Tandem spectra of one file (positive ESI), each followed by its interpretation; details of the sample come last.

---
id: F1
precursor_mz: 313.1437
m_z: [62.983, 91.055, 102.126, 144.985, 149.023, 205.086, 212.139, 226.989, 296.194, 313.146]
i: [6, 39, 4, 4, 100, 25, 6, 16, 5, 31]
[M+H]+ of C19H20O4; probably Benzyl butyl phthalate, CCCCOC(=O)c1ccccc1C(=O)OCc1ccccc1 or a near isomer. RT = 14.7 min.
Annotated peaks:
- 313.146: C19H21O4+ precursor
- 205.086: C12H13O3+
- 149.023: C8H5O3+
- 91.055: C7H7+
Structure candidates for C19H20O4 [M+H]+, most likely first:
- 44% Benzyl butyl phthalate, CCCCOC(=O)c1ccccc1C(=O)OCc1ccccc1
- 56% none of these

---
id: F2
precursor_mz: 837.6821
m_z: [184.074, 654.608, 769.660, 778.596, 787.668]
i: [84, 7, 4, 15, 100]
Ion C49H94N2O6P+, likely [M+H]+ of C49H93N2O6P; structure open. RT = 7.8 min.
Annotated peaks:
- 787.668: C45H92N2O6P+ (loss of C4H2)
- 769.660: C45H90N2O5P+ (loss of C4H4O)
- 184.074: C5H15NO4P+

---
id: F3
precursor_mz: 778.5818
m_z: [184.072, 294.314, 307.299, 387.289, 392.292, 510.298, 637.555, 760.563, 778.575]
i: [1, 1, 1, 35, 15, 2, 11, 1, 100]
Tentatively the lipid PE O-40:6 (C45H80NO7P, [M+H]+). RT = 7.6 min.
Annotated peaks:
- 778.575: C45H81NO7P+ precursor
- 510.298: C27H45NO6P+
- 387.289: C25H39O3+

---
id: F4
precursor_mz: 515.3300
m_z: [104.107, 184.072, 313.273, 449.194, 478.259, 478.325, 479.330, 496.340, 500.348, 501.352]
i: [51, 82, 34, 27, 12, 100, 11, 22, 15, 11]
Fragments with one fitting formula: 104.107 C5H14NO+. Commonly read as 104.107 (choline), though other structures fit. RT = 1.6 min

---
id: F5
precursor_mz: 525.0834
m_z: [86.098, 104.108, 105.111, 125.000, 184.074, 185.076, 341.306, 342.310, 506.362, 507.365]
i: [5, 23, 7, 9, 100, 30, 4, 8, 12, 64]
Fragments with one fitting formula: 104.108 C5H14NO+, 86.098 C5H12N+. Commonly read as 104.108 (choline), though other structures fit. RT = 2.5 min

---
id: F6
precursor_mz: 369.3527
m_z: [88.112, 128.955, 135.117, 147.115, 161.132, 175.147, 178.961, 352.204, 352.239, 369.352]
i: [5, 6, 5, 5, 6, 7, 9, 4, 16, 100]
Tentative composition C27H45+. The call may need more than this one scan. RT = 17.8 min

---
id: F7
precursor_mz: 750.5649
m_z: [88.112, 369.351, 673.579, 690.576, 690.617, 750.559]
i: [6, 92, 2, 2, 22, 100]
Fragments with one fitting formula: 88.112 C5H14N+. Candidate ion formulas, none certain: C40H81NO9P+ 0.48. RT = 12.6 min

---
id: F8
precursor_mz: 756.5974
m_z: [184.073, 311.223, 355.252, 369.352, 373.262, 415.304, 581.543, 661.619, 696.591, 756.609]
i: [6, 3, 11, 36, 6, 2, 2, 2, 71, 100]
Candidate ion formulas, none certain: C43H82NO9+ 0.33. RT = 9.4 min

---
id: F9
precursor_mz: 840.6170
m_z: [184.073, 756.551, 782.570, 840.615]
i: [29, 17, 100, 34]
Tentative composition C47H87NO9P+. This ion alone may not settle the call. RT = 6.1 min.
Annotated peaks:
- 840.615: C47H87NO9P+ precursor
- 782.570: C44H81NO8P+ (loss of C3H6O)
- 756.551: C42H79NO8P+ (loss of C5H8O)
- 184.073: C5H15NO4P+

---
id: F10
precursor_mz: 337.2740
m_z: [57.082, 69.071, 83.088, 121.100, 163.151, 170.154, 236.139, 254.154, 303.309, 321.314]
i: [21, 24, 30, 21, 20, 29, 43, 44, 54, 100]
Fragments with one fitting formula: 69.071 C5H9+. RT = 4.6 min

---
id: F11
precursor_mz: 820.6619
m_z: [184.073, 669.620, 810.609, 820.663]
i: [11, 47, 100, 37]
Tentative composition C47H91NNaO8+. This ion alone may not settle the call. Much of the strong signal is not assigned to this ion. RT = 8.3 min

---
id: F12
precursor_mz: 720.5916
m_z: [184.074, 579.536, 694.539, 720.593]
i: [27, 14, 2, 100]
Probably PC O-32:0, C40H82NO7P, as [M+H]+. RT = 7.1 min.
Annotated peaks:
- 720.593: C40H83NO7P+ precursor
- 579.536: C37H71O4+
- 184.074: C5H15NO4P+

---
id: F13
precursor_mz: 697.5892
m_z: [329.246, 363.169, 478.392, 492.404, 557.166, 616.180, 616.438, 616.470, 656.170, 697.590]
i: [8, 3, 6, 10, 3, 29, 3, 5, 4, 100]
Tentative composition C49H77O2+. A better scan would help confirm this. RT = 10.9 min

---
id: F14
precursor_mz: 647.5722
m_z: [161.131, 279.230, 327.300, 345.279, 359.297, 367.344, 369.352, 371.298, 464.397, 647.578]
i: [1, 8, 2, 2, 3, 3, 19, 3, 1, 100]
Probably CE 18:3, C45H74O2, as [M+H]+. RT = 9.3 min.
Annotated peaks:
- 647.578: C45H75O2+ precursor
- 369.352: C27H45+
- 359.297: C24H39O2+
- 345.279: C23H37O2+
- 279.230: C18H31O2+

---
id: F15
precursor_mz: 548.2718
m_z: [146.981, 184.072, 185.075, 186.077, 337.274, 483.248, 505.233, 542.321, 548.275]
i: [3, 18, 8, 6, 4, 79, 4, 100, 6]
Tentative composition C27H44NNaO7P+. This ion alone may not settle the call. RT = 1.4 min

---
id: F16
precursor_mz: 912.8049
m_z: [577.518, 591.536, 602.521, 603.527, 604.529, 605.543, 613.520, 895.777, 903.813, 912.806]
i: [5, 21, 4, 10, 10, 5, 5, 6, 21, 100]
Composition C58H106NO6+; not identified further. RT = 10.5 min.
Annotated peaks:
- 912.806: C58H106NO6+ precursor
- 895.777: C58H103O6+ (loss of NH3)
- 613.520: C40H69O4+
- 604.529: C38H70NO4+
- 591.536: C38H71O4+
- 577.518: C37H69O4+

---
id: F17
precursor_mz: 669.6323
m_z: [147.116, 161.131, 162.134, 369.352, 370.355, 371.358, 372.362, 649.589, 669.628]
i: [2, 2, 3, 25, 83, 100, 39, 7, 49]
Candidate ion formulas, none certain: C44H81N2O2+ 0.63. RT = 10.8 min

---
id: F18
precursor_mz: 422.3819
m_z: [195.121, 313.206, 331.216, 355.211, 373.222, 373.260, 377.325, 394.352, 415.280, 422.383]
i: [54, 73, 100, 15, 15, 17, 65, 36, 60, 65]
Neutral losses: C2H4 to 394.352, C2H7N to 377.325. RT = 2.2 min

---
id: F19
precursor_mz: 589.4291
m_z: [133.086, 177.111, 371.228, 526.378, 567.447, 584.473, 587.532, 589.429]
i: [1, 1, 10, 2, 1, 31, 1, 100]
Composition C30H62NaO9+; not identified further. This ion alone may not settle the call. RT = 2.4 min

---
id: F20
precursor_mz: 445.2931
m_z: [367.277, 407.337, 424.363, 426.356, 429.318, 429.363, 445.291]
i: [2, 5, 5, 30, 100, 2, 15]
Composition C22H46KO6+; not identified further. This ion alone may not settle the call. Much of the strong signal is not assigned to this ion. RT = 1.8 min

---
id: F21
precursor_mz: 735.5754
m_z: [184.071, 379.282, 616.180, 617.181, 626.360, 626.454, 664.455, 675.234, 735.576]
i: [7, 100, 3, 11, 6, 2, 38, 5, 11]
Probably MG 18:1, C21H40O4, as [2M+Na]+. This ion alone may not settle the call. RT = 3.0 min

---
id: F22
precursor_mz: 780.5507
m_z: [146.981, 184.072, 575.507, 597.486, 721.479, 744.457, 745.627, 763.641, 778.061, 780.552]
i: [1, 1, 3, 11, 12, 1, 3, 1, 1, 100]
Tentative composition C42H80NNaO8P+. The call may need more than this one scan. RT = 14.5 min.
Annotated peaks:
- 780.552: C42H80NNaO8P+ precursor
- 721.479: C39H71NaO8P+ (loss of C3H9N)
- 146.981: C2H5NaO4P+

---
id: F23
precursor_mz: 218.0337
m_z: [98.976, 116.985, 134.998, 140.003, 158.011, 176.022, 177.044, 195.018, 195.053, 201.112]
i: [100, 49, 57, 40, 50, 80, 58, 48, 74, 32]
Reads as metal adduct ion. RT = 18.0 min

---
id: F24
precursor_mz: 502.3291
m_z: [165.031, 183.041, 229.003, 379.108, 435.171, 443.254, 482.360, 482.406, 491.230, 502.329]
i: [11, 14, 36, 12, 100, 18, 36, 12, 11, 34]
Composition C24H50NNaO6P+; not identified further. A better scan would help confirm this. Much of the strong signal is not assigned to this ion. RT = 2.0 min

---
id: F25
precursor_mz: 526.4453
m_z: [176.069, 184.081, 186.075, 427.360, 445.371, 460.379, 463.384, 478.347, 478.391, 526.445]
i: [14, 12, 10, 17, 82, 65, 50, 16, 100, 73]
Candidate ion formulas, none certain: C31H60NO5+ 0.25. RT = 3.4 min

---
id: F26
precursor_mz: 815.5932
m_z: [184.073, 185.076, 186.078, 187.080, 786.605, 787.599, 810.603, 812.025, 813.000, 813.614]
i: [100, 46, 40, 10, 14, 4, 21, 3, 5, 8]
Ion C44H84N2O9P+, likely [M+NH4]+ of C44H80NO9P; structure open. RT = 6.9 min.
Annotated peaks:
- 787.599: C43H84N2O8P+ (loss of CO)
- 186.078: C8H12NO4+
- 184.073: C5H15NO4P+

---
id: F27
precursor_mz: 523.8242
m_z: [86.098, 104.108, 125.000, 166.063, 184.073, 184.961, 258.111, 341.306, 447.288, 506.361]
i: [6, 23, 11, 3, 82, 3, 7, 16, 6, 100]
Fragments with one fitting formula: 104.108 C5H14NO+, 86.098 C5H12N+. Commonly read as 104.108 (choline), though other structures fit. RT = 2.4 min

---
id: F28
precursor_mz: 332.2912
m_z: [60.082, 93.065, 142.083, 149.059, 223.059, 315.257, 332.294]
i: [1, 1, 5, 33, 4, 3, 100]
Tentative composition C20H39NNaO+. A better scan would help confirm this. RT = 3.7 min

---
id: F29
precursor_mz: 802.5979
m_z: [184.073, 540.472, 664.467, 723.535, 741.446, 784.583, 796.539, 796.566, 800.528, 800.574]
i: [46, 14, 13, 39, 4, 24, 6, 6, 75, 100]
Tentative composition C44H85NO9P+. RT = 5.3 min

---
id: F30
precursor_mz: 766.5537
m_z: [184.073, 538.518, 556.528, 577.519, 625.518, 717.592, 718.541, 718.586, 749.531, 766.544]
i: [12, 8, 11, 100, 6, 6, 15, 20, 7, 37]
Ion C40H81NO10P+, likely [M+NH4]+ of C40H77O10P; structure open. RT = 5.9 min.
Annotated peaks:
- 749.531: C40H78O10P+ (loss of NH3)
- 718.541: C39H77NO8P+ (loss of CH4O2)
- 625.518: C34H74O7P+
- 577.519: C37H69O4+
- 556.528: C34H70NO4+
- 538.518: C34H68NO3+
- 184.073: C5H15NO4P+

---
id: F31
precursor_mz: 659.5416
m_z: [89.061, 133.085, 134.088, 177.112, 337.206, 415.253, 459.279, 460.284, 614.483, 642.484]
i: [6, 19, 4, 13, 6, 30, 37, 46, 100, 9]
Tentative composition C36H76NaO8+. This ion alone may not settle the call. RT = 1.9 min

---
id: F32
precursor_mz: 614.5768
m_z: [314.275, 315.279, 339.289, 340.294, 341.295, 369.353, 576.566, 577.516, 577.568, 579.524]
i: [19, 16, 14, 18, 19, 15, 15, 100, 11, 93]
Candidate ion formulas, none certain: C37H76NO5+ 0.16. RT = 8.1 min

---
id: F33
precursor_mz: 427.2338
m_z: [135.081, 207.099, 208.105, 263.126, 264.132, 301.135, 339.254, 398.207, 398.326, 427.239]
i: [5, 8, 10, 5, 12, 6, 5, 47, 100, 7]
Tentative composition C23H31N4O4+. This ion alone may not settle the call. Much of the strong signal is not assigned to this ion. RT = 1.1 min

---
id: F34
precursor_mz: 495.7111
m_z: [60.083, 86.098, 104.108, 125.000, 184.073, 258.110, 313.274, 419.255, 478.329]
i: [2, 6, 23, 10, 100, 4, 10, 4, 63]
Fragments with one fitting formula: 104.108 C5H14NO+, 86.098 C5H12N+. Commonly read as 104.108 (choline), though other structures fit. RT = 1.6 min

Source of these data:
Source: Mus musculus
Time: 10 months
Material: plasma
Treatment: maternal Mediterranean high-fat diet, no BPA
Title: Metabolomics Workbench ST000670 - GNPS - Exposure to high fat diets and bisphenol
